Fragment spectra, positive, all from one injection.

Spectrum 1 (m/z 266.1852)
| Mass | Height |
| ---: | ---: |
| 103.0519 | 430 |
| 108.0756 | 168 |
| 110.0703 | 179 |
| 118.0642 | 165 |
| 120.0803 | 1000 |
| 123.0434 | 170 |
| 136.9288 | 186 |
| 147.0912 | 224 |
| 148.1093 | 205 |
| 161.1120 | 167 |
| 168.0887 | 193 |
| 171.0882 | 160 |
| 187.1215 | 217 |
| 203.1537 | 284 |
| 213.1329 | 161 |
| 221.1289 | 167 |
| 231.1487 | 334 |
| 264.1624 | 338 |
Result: Losses from the precursor: H2O + NH3 to 231.1487. Small ions: 147.0912 C9H11N2+, 120.0803 C8H10N+, 118.0642 C8H8N+, 110.0703 C5H8N3+. tR 1.4 min.

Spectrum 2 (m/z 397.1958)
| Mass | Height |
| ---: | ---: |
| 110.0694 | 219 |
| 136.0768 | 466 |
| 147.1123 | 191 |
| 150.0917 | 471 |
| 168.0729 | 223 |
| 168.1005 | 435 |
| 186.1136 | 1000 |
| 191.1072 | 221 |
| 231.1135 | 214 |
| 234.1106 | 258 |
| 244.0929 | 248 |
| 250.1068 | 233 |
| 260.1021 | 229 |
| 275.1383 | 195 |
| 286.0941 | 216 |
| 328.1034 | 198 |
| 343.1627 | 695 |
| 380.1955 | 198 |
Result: Losses from the precursor: 3 H2O to 343.1627. Small ions: 150.0917 C9H12NO+, 147.1123 C6H15N2O2+. tR 2.3 min.

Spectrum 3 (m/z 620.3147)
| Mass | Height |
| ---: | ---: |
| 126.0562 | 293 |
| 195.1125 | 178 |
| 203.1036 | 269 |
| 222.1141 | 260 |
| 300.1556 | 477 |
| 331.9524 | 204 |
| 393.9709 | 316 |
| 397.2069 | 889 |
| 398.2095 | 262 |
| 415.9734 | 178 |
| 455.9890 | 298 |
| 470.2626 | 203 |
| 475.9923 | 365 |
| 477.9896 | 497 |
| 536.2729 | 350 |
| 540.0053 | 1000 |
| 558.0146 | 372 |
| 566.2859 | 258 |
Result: Not annotated. tR 2.9 min.

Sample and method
Source: Mus musculus
Mass spectrometer: maXis
Time: day of treatment: d3
Treatment stage: Treatment
Treatment: HMO in drinking water
Method: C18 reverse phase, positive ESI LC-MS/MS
Material: feces
MassIVE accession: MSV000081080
